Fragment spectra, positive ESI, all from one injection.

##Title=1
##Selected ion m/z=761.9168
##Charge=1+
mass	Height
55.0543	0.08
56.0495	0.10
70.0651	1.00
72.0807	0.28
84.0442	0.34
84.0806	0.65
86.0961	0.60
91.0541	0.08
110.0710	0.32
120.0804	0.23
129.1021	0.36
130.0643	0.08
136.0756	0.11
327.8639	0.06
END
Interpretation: Low-mass fragments fit 136.0756 C8H10NO+, 130.0643 C9H8N+, 129.1021 C6H13N2O+, 120.0804 C8H10N+, 110.0710 C5H8N3+, 91.0541 C7H7+, 86.0961 C5H12N+, 84.0806 C5H10N+, 84.0442 C4H6NO+, 72.0807 C4H10N+, 70.0651 C4H8N+, 56.0495 C3H6N+, 55.0543 C4H7+. Possible markers: 120.0804 (phenylalanine immonium), 110.0710 (histidine immonium), 86.0961 (leucine or isoleucine immonium). Observed at 6.1 min.

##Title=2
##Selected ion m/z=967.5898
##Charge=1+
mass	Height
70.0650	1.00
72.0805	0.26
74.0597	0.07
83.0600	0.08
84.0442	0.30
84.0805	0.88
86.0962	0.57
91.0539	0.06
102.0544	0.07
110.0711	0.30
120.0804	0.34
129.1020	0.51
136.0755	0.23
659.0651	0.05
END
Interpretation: Low-mass fragments fit 136.0755 C8H10NO+, 129.1020 C6H13N2O+, 120.0804 C8H10N+, 110.0711 C5H8N3+, 102.0544 C4H8NO2+, 91.0539 C7H7+, 86.0962 C5H12N+, 84.0805 C5H10N+, 84.0442 C4H6NO+, 83.0600 C4H7N2+, 74.0597 C3H8NO+, 72.0805 C4H10N+, 70.0650 C4H8N+. Possible markers: 136.0755 (tyrosine immonium), 120.0804 (phenylalanine immonium), 110.0711 (histidine immonium). Observed at 6.1 min.

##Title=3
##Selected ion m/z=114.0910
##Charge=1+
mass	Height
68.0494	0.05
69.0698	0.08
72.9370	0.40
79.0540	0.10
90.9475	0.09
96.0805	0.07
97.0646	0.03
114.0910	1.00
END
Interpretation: C6H12NO+; most likely C6H11NO as [M+H]+. No structure assigned. Observed at 7.5 min.

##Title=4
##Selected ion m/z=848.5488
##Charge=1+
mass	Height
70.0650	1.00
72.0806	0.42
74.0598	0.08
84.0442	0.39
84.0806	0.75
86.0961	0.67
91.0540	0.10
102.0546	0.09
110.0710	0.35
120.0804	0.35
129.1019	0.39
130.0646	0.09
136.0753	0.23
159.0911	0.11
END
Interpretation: Low-mass fragments fit 159.0911 C10H11N2+, 136.0753 C8H10NO+, 130.0646 C9H8N+, 129.1019 C6H13N2O+, 120.0804 C8H10N+, 110.0710 C5H8N3+, 102.0546 C4H8NO2+, 91.0540 C7H7+, 86.0961 C5H12N+, 84.0806 C5H10N+, 84.0442 C4H6NO+, 74.0598 C3H8NO+, 72.0806 C4H10N+, 70.0650 C4H8N+. Possible markers: 136.0753 (tyrosine immonium), 120.0804 (phenylalanine immonium), 110.0710 (histidine immonium). Observed at 6.0 min.

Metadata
Species: Mus musculus
Acquired on: Q Exactive
Sample: material: stomach tissue; health: uninfected; time: 12 days; stomach position: middle; method: C8 reverse phase, positive ESI, Q Exactive Plus, ddMS2
Data set: Mice GIMap Stomach Positive
Repository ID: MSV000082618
